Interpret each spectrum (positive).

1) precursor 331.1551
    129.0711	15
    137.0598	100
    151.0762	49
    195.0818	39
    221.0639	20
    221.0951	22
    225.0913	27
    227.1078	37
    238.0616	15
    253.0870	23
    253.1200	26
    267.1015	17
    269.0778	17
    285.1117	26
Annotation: Ion C19H23O5+, likely [M+H]+ of C19H22O5; structure open. A better scan would help confirm this. Retention 243 s.
Peak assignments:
- 129.0711 C10H9+
- 137.0598 C8H9O2+
- 151.0762 C9H11O2+
- 195.0818 C14H11O+
- 225.0913 C15H13O2+
- 227.1078 C15H15O2+
- 253.0870 C16H13O3+

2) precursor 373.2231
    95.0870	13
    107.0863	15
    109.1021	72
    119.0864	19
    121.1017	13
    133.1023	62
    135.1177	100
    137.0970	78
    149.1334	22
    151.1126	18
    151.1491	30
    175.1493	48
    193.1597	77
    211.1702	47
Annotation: Ion C19H33O7+, likely [M+H]+ of C19H32O7; structure open. Class: Fatty Acyls. Retention 244 s.
Candidates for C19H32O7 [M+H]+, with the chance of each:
- CC1=CC(=O)CC(C)(C)C1CCC(C)OC1OC(CO)C(O)C(O)C1O 12%
- other 88%
Peak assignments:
- 95.0870 C7H11+
- 107.0863 C8H11+
- 109.1021 C8H13+
- 119.0864 C9H11+
- 121.1017 C9H13+
- 133.1023 C10H13+
- 135.1177 C10H15+
- 137.0970 C9H13O+
- 149.1334 C11H17+
- 151.1126 C10H15O+
- 151.1491 C11H19+
- 175.1493 C13H19+
- 193.1597 C13H21O+
- 211.1702 C13H23O2+

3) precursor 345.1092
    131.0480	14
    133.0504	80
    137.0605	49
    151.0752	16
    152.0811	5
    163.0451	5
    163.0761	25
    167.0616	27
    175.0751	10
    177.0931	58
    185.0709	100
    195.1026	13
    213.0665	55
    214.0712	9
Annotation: Ion C17H17N2O6+, likely [M+H]+ of C17H16N2O6; structure open. A better scan would help confirm this. Retention 251 s.
Peak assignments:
- 133.0504 C5H9O4+
- 137.0605 C8H9O2+
- 163.0761 C10H11O2+
- 167.0616 C11H7N2+
- 177.0931 C11H13O2+
- 213.0665 C12H9N2O2+

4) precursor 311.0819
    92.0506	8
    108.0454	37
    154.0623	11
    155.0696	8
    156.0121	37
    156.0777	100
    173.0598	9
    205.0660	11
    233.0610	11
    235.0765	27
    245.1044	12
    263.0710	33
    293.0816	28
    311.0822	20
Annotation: Tentatively Sulfadimethoxine, COc1cc(NS(=O)(=O)c2ccc(N)cc2)nc(OC)n1 (C12H14N4O4S, [M+H]+). Class: Benzene and substituted derivatives. Retention 262 s.
Candidates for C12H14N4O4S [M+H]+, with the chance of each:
- Sulfadimethoxine, COc1cc(NS(=O)(=O)c2ccc(N)cc2)nc(OC)n1 60%
- Sulfadoxine, COc1ncnc(NS(=O)(=O)c2ccc(N)cc2)c1OC 16%
- sulphamoprine, COc1cc(OC)nc(NS(=O)(=O)c2ccc(N)cc2)n1 14%
- other 10%
Peak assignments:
- 92.0506 C6H6N+
- 108.0454 C6H6NO+
- 154.0623 C6H8N3O2+
- 156.0121 C6H6NO2S+
- 156.0777 C6H10N3O2+
- 233.0610 C8H13N2O4S+
- 245.1044 C12H13N4O2+
- 311.0822 precursor

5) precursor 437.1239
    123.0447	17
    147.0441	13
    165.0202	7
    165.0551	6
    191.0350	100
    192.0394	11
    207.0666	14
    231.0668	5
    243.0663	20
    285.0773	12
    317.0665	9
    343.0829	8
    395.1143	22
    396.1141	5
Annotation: Ion C24H21O8+, likely [M+H]+ of C24H20O8; structure open. Class: Flavonoids. Retention 272 s.
Candidates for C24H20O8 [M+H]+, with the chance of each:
- O=C1CC(c2ccc(O)cc2)c2c(cc(O)c3c2OC(c2ccc(O)c(O)c2)C(O)C3)O1 30%
- O=C1CC(c2ccc(O)cc2)c2c(O)cc3c(c2O1)CC(O)C(c1ccc(O)c(O)c1)O3 (in silico) 9%
- other 61%
Peak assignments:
- 123.0447 C7H7O2+
- 147.0441 C9H7O2+
- 165.0202 C8H5O4+
- 165.0551 C9H9O3+
- 191.0350 C10H7O4+
- 207.0666 C11H11O4+
- 231.0668 C13H11O4+
- 243.0663 C14H11O4+
- 285.0773 C16H13O5+
- 317.0665 C16H13O7+
- 343.0829 C18H15O7+
- 395.1143 C22H19O7+

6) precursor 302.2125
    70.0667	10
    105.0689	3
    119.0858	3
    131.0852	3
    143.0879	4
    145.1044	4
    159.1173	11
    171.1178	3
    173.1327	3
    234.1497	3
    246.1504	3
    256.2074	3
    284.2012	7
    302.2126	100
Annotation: Tentative composition C19H28NO2+. Retention 278 s.
Candidates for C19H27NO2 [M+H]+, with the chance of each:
- CC12CCC(N)CC1=CC=C1C2CCC2(C)C(O)C(=O)CC12 15%
- CC12CCCCC1=CC=C1C2CCC2(C)C1CC(=O)C2(N)O 13%
- CC12CCC(O)CC1=CC=C1C2CCC2(C)C(N)C(=O)CC12 10%
- other 62%
Peak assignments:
- 119.0858 C9H11+
- 159.1173 C12H15+
- 171.1178 C13H15+
- 173.1327 C13H17+
- 234.1497 C14H20NO2+
- 246.1504 C15H20NO2+
- 256.2074 C18H26N+
- 284.2012 C19H26NO+
- 302.2126 precursor

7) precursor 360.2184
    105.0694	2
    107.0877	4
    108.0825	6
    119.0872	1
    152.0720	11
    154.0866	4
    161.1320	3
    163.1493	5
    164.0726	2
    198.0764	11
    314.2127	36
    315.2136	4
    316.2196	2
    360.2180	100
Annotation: Tentative composition C21H30NO4+. Retention 284 s.
Peak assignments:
- 119.0872 C9H11+
- 152.0720 C8H10NO2+
- 154.0866 C8H12NO2+
- 163.1493 C12H19+
- 164.0726 C9H10NO2+
- 198.0764 C9H12NO4+
- 314.2127 C20H28NO2+
- 360.2180 precursor

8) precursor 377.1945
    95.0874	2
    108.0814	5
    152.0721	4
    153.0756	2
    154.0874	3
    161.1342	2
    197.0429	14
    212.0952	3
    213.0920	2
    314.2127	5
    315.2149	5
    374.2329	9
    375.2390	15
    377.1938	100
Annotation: Fragments with one fitting formula: 161.1342 C12H17+, 154.0874 C8H12NO2+, 152.0721 C8H10NO2+, 108.0814 C7H10N+. No formula scored well. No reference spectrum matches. Retention 303 s.

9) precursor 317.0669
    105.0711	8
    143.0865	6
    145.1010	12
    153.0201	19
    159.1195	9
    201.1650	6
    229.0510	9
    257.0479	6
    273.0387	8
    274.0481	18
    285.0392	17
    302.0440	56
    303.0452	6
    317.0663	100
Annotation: Tentative composition C16H13O7+. This spectrum alone may not be enough to confirm it. Retention 304 s.
Peak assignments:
- 105.0711 C8H9+
- 153.0201 C7H5O4+
- 229.0510 C13H9O4+
- 274.0481 C14H10O6+•
- 302.0440 C15H10O7+•
- 317.0663 precursor

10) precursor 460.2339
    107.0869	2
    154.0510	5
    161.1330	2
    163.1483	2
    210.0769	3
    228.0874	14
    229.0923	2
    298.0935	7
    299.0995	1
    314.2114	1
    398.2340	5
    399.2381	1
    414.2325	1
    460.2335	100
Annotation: Fragments with one fitting formula: 161.1330 C12H17+, 154.0510 C7H8NO3+, 107.0869 C8H11+. No formula scored well. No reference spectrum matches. Retention 304 s.

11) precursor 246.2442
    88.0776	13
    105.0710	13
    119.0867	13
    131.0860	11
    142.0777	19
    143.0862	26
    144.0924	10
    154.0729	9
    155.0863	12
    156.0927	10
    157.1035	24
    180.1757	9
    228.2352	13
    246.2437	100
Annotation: Tentative composition C14H32NO2+. A better scan would help confirm this. Retention 305 s.

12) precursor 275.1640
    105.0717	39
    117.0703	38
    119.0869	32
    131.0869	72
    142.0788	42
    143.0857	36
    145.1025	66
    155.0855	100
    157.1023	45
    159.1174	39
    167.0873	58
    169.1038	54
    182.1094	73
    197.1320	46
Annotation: The ion is C17H23O3+. Retention 313 s.
Peak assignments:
- 117.0703 C9H9+
- 119.0869 C9H11+
- 131.0869 C10H11+
- 142.0788 C11H10+•
- 143.0857 C11H11+
- 145.1025 C11H13+
- 157.1023 C12H13+
- 159.1174 C12H15+
- 182.1094 C14H14+•

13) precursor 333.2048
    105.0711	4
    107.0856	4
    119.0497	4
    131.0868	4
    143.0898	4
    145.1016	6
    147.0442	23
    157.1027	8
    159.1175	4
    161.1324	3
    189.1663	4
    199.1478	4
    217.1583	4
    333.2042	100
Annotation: Tentative composition C18H30NaO4+. Retention 342 s.
Peak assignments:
- 105.0711 C8H9+
- 107.0856 C8H11+
- 119.0497 C8H7O+
- 131.0868 C10H11+
- 145.1016 C11H13+
- 147.0442 C9H7O2+
- 157.1027 C12H13+
- 159.1175 C12H15+
- 217.1583 C13H22NaO+
- 333.2042 precursor

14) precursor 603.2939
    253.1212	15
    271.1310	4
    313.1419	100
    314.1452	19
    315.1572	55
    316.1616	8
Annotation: Tentative composition C34H44NaO8+. Retention 375 s.
Peak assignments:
- 253.1212 C15H18NaO2+
- 271.1310 C15H20NaO3+
- 313.1419 C17H22NaO4+
- 315.1572 C17H24NaO4+

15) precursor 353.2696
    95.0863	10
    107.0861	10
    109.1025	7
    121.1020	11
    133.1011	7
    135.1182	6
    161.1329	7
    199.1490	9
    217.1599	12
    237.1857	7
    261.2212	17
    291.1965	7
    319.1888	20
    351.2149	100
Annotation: Ion C21H37O4+, likely [M+H]+ of C21H36O4; structure open. Much of the strong signal is not assigned to this ion. Retention 380 s.

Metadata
Source given for the study: food metagenome
MS platform: maXis
Material: food
Method: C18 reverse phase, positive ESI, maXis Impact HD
Extract: ethanol-water
Data set: GFOP - Food - Plate1-26;28
MassIVE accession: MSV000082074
